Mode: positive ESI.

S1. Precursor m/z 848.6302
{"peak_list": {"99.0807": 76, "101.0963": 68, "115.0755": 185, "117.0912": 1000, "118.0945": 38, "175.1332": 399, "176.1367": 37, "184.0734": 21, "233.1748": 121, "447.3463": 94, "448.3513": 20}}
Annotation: Assigned ions: 233.1748 C12H25O4+, 175.1332 C9H19O3+, 117.0912 C6H13O2+, 115.0755 C6H11O2+. Likely CC(O)COC(C)COC(C)COC(C)COC(C)COC(C)COC(C)COC(C)COC(C)COC(C)COC(C)COC(C)COC(C)COC(C)CO (C42H86O15, [M+NH4]+). Likely class: Organooxygen compounds. tR 2.3 min.
Chance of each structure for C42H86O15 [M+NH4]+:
CC(O)COC(C)COC(C)COC(C)COC(C)COC(C)COC(C)COC(C)COC(C)COC(C)COC(C)COC(C)COC(C)COC(C)CO: 78%
something else: 22%

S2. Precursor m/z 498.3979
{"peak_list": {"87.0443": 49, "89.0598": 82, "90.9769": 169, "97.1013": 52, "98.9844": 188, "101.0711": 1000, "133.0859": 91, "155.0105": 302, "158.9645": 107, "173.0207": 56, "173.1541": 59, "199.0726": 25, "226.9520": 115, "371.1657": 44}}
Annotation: Best ion formula, uncertain: C25H56NO8+. This scan alone may not settle the call. Much of the strong signal is not assigned to this ion. tR 2.3 min.

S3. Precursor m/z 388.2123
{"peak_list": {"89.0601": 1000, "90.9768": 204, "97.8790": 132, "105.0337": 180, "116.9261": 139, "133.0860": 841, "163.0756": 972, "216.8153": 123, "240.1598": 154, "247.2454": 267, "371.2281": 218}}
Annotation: Fragment formulas: 163.0756 C10H11O2+, 105.0337 C7H5O+. Best ion formula, uncertain: C22H30NO5+. tR 2.3 min.

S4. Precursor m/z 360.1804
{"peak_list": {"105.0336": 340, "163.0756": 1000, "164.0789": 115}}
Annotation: Assigned ions: 163.0756 C10H11O2+, 105.0336 C7H5O+. Tentatively Di(propylene glycol) dibenzoate, CC(COCC(C)OC(=O)c1ccccc1)OC(=O)c1ccccc1 (C20H22O5, [M+NH4]+). Likely class: Benzene and substituted derivatives. tR 2.3 min.
Chance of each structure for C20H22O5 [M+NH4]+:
Di(propylene glycol) dibenzoate, CC(COCC(C)OC(=O)c1ccccc1)OC(=O)c1ccccc1: 63%
2-(2-benzoyloxypropoxy)propyl benzoate, CC(COC(=O)c1ccccc1)OCC(C)OC(=O)c1ccccc1: 14%
2-(1-benzoyloxypropan-2-yloxy)propyl benzoate, CC(COC(=O)c1ccccc1)OC(C)COC(=O)c1ccccc1: 6%
3-(3-benzoyloxypropoxy)propyl benzoate, O=C(OCCCOCCCOC(=O)c1ccccc1)c1ccccc1: 4%
something else: 13%

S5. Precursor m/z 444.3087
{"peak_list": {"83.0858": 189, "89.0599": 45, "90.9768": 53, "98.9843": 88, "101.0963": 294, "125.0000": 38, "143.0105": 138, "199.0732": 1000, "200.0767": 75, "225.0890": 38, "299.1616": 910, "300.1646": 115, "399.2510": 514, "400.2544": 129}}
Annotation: Neutral losses: C2H7N to 399.2510. Fragment formulas: 399.2510 C18H40O7P+, 299.1616 C12H28O6P+, 199.0732 C6H16O5P+, 143.0105 C2H8O5P+, 101.0963 C6H13O+, 83.0858 C6H11+. Likely formula C20H43O7P ([M+NH4]+, ion C20H47NO7P+). tR 2.3 min.
Chance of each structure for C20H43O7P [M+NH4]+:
CCCCCCOCCOP(=O)(OCCOCCCC)OCCOCCCC (in silico): 10%
something else: 90%

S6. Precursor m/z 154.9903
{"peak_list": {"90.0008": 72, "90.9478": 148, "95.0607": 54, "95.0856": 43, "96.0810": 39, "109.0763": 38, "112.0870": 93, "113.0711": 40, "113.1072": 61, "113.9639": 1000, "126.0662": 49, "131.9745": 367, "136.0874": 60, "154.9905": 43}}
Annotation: Reads as iron adduct ion (FeC4H7N2O+). tR 2.3 min.

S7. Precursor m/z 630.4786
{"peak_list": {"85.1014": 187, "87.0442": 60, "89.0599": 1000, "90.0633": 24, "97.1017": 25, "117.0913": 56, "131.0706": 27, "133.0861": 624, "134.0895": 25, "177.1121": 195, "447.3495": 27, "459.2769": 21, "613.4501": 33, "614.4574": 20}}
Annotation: Main product ions: 177.1121 C8H17O4+, 133.0861 C6H13O3+, 89.0599 C4H9O2+. Tentatively CCCCCCCCCCCOCCOCCOCCOCCOCCOCCOCCOCCOCCOCCO or a related isomer (C31H64O11, [M+NH4]+). Likely class: Organooxygen compounds. tR 2.3 min.
Chance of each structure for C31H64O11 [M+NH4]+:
CCCCCCCCCCCOCCOCCOCCOCCOCCOCCOCCOCCOCCOCCO: 58%
something else: 42%

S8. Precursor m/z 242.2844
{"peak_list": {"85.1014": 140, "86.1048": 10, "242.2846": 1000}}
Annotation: Ion formula C16H36N+; adduct and structure open. Likely class: Organonitrogen compounds. tR 2.4 min.

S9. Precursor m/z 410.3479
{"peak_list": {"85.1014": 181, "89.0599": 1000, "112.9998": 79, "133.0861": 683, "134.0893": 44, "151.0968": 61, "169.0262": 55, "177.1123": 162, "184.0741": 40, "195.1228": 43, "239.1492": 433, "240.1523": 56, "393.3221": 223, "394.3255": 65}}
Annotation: Neutral losses: NH3 to 393.3221. Fragment formulas: 393.3221 C21H45O6+, 239.1492 C10H23O6+, 85.1014 C6H13+. Tentatively 2-[2-[2-[2-(2-undecoxyethoxy)ethoxy]ethoxy]ethoxy]ethanol, CCCCCCCCCCCOCCOCCOCCOCCOCCO or a related isomer (C21H44O6, [M+NH4]+). Likely class: Organooxygen compounds. tR 2.4 min.
Chance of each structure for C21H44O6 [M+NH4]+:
2-[2-[2-[2-(2-undecoxyethoxy)ethoxy]ethoxy]ethoxy]ethanol, CCCCCCCCCCCOCCOCCOCCOCCOCCO: 65%
CC(C)CCCCCCCCOCCOCCOCCOCCOCCO: 5%
something else: 30%

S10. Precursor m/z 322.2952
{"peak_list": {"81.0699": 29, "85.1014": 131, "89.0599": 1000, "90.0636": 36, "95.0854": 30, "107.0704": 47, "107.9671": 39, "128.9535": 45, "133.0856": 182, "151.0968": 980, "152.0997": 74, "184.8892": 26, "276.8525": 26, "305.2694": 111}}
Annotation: Neutral losses: NH3 to 305.2694. Fragment formulas: 305.2694 C17H37O4+, 151.0968 C6H15O4+, 107.0704 C4H11O3+, 85.1014 C6H13+. Tentatively 2-[2-(2-undecoxyethoxy)ethoxy]ethanol, CCCCCCCCCCCOCCOCCOCCO or a related isomer (C17H36O4, [M+NH4]+). Likely class: Organooxygen compounds. tR 2.4 min.
Chance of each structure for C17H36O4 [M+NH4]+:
2-[2-(2-undecoxyethoxy)ethoxy]ethanol, CCCCCCCCCCCOCCOCCOCCO: 68%
2-[2-[2-(9-methyldecoxy)ethoxy]ethoxy]ethanol, CC(C)CCCCCCCCOCCOCCOCCO: 7%
something else: 25%

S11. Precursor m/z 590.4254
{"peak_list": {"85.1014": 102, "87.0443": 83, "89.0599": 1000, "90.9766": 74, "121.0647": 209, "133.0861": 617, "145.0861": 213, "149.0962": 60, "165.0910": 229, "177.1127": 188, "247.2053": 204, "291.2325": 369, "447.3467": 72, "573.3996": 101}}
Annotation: Neutral losses: NH3 to 573.3996. Fragment formulas: 291.2325 C19H31O2+, 247.2053 C17H27O+, 165.0910 C10H13O2+, 145.0861 C7H13O3+, 121.0647 C8H9O+, 85.1014 C6H13+. Tentatively CCCCCCCCCc1ccc(OCCOCCOCCOCCOCCOCCOCCOCCO)cc1 or a related isomer (C31H56O9, [M+NH4]+). Likely class: Phenol ethers. tR 2.4 min.
Chance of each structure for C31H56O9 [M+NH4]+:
CCCCCCCCCc1ccc(OCCOCCOCCOCCOCCOCCOCCOCCO)cc1: 30%
CCCCCCC(C)(C)c1ccc(OCCOCCOCCOCCOCCOCCOCCOCCO)cc1: 20%
something else: 50%

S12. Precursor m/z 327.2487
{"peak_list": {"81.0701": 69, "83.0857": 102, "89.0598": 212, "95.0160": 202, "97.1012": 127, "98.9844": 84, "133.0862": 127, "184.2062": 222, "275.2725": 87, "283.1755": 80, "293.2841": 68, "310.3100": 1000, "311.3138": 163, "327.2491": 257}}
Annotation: Ion formula C17H36NaO4+; adduct and structure open. Another ion of the same compound would help confirm this. Much of the strong signal is not assigned to this ion. tR 2.4 min.

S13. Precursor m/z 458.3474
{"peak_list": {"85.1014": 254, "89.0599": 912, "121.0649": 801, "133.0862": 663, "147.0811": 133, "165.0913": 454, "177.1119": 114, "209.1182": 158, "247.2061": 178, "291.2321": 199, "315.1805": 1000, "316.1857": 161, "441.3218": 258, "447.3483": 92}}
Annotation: Neutral losses: NH3 to 441.3218. Assigned ions: 441.3218 C25H45O6+, 315.1805 C16H27O6+, 165.0913 C10H13O2+, 121.0649 C8H9O+. Tentatively CCCCCCCCCc1ccc(OCCOCCOCCOCCOCCO)cc1 or a related isomer (C25H44O6, [M+NH4]+). Likely class: Benzene and substituted derivatives. tR 2.4 min.
Chance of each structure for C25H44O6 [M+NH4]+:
CCCCCCC(C)(C)c1ccc(OCCOCCOCCOCCOCCO)cc1: 28%
CCCCCCCCCc1ccc(OCCOCCOCCOCCOCCO)cc1: 14%
something else: 58%

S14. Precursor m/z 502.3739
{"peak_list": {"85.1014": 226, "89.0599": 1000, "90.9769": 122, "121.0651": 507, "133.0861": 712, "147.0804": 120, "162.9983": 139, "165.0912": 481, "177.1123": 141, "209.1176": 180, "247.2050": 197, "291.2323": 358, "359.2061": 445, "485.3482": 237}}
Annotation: Neutral losses: NH3 to 485.3482. Fragments: 359.2061 C18H31O7+, 165.0912 C10H13O2+, 121.0651 C8H9O+. Tentatively CCCCCCCCCc1ccc(OCCOCCOCCOCCOCCOCCO)cc1 or a related isomer (C27H48O7, [M+NH4]+). Likely class: Benzene and substituted derivatives. tR 2.4 min.
Chance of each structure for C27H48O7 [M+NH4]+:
CCCCCCC(C)(C)c1ccc(OCCOCCOCCOCCOCCOCCO)cc1: 21%
CCCCCCCCCc1ccc(OCCOCCOCCOCCOCCOCCO)cc1: 14%
something else: 65%

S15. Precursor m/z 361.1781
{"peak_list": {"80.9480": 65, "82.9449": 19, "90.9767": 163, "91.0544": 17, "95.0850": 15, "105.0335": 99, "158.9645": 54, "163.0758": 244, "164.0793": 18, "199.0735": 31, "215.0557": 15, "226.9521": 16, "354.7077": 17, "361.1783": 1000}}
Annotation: Low-mass fragments fit 95.0850 C7H11+, 91.0544 C7H7+. tR 2.4 min.

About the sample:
Mass spectrometer: Q Exactive
Sample: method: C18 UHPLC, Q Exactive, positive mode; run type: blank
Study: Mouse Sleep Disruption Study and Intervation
Keywords: Sleep Disruption
